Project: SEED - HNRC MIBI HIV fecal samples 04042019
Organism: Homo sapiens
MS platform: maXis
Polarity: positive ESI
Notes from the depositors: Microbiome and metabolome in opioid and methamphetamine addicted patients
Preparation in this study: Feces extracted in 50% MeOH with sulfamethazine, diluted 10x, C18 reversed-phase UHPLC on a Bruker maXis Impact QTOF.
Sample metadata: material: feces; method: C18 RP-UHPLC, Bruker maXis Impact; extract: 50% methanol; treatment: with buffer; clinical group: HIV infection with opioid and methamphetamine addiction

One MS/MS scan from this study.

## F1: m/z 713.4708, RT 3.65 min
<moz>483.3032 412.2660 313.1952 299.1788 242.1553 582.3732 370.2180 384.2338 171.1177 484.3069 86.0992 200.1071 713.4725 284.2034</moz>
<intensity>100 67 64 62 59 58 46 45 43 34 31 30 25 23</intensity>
Low-mass fragments fit 171.1177 C13H15+.
